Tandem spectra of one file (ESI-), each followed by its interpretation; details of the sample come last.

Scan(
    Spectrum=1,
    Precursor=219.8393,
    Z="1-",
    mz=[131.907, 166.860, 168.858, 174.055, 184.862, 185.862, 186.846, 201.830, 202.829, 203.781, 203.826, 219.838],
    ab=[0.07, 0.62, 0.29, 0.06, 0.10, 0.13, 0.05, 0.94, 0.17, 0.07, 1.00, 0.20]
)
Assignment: Reads as inorganic or metal-containing ion. Retention 15.5 min. Energy setting: 15.

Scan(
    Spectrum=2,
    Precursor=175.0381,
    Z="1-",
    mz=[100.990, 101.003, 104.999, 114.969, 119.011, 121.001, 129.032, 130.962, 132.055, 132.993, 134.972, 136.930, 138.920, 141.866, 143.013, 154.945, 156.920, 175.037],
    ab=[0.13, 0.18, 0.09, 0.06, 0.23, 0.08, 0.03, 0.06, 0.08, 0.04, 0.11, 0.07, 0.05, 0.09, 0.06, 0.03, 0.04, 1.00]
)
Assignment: Neutral losses: CH4O to 143.013, CH2O2 to 129.032. No formula scored well. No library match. Retention 15.5 min. Energy setting: 12.

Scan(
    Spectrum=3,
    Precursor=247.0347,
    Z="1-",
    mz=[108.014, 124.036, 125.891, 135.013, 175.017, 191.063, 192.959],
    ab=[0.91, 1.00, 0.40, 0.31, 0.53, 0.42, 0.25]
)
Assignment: The ion is C11H7N2O5-. A better scan would help confirm this. Much of the strong signal is not assigned to this ion. Retention 15.7 min. Energy setting: 17.3.

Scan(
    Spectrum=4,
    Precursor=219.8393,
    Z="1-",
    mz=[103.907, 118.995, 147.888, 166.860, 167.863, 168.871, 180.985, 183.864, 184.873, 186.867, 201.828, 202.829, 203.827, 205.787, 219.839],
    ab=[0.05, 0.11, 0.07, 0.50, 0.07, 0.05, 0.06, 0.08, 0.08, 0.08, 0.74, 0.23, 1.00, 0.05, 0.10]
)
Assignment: Reads as inorganic or metal-containing ion. Retention 15.7 min. Energy setting: 15.

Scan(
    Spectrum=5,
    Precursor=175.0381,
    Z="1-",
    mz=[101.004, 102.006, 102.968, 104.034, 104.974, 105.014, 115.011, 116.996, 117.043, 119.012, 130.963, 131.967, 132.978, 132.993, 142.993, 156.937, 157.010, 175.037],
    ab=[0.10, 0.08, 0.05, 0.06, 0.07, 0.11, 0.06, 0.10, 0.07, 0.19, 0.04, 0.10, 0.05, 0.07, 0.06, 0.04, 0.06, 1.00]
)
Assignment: No formula scored well. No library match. Retention 15.7 min. Energy setting: 12.

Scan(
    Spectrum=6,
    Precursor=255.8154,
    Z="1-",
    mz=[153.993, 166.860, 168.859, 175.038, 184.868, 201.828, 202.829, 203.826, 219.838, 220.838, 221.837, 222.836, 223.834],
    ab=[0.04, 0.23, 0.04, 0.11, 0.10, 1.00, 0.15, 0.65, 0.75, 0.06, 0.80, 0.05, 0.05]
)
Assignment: Reads as inorganic or metal-containing ion. Retention 15.8 min. Energy setting: 18.

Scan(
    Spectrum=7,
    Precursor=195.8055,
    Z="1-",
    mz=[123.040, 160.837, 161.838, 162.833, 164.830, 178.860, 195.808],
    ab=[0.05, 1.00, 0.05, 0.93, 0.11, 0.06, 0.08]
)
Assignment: Reads as inorganic or metal-containing ion. Retention 15.9 min. Energy setting: 13.2.

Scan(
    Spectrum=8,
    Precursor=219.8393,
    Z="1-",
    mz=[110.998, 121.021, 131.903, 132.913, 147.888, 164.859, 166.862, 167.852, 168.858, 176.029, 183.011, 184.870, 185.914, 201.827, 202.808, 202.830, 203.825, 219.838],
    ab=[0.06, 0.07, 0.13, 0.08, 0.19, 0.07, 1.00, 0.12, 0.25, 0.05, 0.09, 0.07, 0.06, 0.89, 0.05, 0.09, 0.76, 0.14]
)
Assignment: Reads as inorganic or metal-containing ion. Retention 15.9 min. Energy setting: 15.

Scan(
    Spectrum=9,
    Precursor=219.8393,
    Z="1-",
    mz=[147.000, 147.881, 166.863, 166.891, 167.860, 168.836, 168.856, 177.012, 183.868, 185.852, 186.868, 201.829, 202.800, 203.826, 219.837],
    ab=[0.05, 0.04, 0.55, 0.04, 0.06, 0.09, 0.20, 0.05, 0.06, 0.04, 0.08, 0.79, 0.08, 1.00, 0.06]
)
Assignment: Reads as inorganic or metal-containing ion. Retention 16.1 min. Energy setting: 15.

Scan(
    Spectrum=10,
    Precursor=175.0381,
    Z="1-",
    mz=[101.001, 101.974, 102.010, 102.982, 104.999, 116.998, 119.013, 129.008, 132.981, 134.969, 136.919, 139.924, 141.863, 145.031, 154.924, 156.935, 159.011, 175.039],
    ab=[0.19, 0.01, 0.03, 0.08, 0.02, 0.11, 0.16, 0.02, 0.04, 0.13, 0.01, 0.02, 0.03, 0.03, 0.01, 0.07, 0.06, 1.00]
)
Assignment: The ion is C10H7O3-. A better scan would help confirm this. Retention 16.1 min. Energy setting: 12.

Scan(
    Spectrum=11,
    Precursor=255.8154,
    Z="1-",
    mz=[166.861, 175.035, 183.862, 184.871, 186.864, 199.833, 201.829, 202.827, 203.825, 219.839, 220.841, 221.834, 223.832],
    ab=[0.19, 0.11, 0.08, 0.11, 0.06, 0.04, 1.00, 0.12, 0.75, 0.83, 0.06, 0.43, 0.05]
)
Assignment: Reads as inorganic or metal-containing ion. Retention 16.2 min. Energy setting: 18.

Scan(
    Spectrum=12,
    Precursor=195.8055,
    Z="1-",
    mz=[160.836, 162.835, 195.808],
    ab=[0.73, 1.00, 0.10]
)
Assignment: Reads as inorganic or metal-containing ion. Retention 16.3 min. Energy setting: 13.2.

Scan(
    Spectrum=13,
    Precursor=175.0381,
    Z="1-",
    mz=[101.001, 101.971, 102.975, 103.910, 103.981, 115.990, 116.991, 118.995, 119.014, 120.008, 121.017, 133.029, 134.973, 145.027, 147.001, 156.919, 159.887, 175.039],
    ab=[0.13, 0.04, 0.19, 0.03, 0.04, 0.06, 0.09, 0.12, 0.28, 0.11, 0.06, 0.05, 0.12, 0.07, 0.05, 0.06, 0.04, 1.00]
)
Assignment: The ion is C10H7O3-. A better scan would help confirm this. Retention 16.3 min. Energy setting: 12.

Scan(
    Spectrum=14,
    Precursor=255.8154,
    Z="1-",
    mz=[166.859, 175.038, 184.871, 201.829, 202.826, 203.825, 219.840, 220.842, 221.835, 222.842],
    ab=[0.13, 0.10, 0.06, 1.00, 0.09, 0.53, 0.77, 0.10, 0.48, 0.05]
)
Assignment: Reads as inorganic or metal-containing ion. Retention 16.3 min. Energy setting: 18.

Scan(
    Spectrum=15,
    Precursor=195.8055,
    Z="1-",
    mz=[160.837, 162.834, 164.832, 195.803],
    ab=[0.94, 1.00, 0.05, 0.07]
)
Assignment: Reads as inorganic or metal-containing ion. Retention 16.5 min. Energy setting: 13.2.

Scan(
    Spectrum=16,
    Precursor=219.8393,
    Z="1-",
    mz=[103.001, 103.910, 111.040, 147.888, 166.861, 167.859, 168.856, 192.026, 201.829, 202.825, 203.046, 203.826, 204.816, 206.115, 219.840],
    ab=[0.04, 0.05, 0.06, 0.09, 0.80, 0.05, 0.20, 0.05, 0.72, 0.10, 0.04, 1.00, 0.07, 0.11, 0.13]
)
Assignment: Reads as inorganic or metal-containing ion. Retention 16.5 min. Energy setting: 15.

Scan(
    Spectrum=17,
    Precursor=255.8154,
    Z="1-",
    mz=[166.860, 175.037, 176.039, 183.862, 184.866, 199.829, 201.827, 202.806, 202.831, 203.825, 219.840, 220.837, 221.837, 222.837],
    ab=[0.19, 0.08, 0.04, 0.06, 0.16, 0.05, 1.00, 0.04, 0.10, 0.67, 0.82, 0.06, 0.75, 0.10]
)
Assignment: Reads as inorganic or metal-containing ion. Retention 16.5 min. Energy setting: 18.

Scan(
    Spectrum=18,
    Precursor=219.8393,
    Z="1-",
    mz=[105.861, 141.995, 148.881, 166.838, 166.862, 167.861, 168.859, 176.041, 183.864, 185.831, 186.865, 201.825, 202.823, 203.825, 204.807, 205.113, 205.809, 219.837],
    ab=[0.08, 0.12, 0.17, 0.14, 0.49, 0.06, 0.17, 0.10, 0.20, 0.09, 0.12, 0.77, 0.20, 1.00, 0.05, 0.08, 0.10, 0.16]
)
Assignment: Reads as inorganic or metal-containing ion. Retention 16.7 min. Energy setting: 15.

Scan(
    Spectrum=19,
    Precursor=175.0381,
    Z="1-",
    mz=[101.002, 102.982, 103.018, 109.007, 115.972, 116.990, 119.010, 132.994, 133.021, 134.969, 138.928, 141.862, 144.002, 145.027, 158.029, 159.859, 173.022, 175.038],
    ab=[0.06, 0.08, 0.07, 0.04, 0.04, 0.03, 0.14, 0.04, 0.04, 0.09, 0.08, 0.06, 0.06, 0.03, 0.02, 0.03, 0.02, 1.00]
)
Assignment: Ion formula probably C10H7O3-. A better scan would help confirm this. Retention 16.7 min. Energy setting: 12.

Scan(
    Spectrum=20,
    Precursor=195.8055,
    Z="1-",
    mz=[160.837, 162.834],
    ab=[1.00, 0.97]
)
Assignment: Reads as inorganic or metal-containing ion. Retention 16.9 min. Energy setting: 13.2.

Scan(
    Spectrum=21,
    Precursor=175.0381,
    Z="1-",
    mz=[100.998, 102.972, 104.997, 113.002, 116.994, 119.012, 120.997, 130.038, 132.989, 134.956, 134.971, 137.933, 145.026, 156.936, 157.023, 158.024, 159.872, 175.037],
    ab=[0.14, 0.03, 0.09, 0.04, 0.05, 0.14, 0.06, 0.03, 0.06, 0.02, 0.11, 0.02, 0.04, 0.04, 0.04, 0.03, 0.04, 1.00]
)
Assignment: Ion formula probably C10H7O3-. A better scan would help confirm this. Retention 16.9 min. Energy setting: 12.

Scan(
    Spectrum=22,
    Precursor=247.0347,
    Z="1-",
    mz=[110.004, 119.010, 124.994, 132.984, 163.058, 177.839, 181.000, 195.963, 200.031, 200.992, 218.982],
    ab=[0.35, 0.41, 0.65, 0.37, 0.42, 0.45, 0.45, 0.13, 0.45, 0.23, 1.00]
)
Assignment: Ion formula probably C11H7N2O5-. Much of the strong signal is not assigned to this ion. Retention 17.1 min. Energy setting: 17.3.

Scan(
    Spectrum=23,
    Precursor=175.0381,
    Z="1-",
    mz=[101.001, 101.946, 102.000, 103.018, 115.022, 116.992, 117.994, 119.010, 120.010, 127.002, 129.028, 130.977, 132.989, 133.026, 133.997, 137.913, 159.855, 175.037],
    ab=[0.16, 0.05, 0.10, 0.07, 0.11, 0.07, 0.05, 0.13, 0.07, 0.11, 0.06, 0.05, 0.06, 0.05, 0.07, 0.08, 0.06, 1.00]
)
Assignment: Ion formula probably C10H7O3-. A better scan would help confirm this. Retention 17.1 min. Energy setting: 12.

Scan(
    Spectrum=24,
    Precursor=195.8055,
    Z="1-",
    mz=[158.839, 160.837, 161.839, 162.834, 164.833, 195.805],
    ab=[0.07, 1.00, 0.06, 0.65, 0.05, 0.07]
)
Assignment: Reads as inorganic or metal-containing ion. Retention 17.1 min. Energy setting: 13.2.

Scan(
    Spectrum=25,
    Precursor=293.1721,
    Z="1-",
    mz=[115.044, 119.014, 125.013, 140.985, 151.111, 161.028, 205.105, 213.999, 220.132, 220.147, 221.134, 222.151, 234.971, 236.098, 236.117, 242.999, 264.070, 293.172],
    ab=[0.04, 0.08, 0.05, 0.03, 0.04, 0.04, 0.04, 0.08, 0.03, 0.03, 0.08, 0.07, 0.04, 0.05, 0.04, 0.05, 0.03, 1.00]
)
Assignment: The ion is C17H25O4-. A better scan would help confirm this. Retention 17.3 min. Energy setting: 21.

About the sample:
Organism: Homo sapiens
Instrument: Agilent 6550 QTOF
Preparation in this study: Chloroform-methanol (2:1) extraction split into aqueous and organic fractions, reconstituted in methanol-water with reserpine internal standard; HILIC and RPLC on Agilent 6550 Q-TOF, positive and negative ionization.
Material: follicular fluid
Method: HILIC negative mode
Sample: fertility status: Control; sample source: Follicular fluid
Title: Dysregulated Follicular Fluid Metabolism in Women with Unexplained Infertility
Accession: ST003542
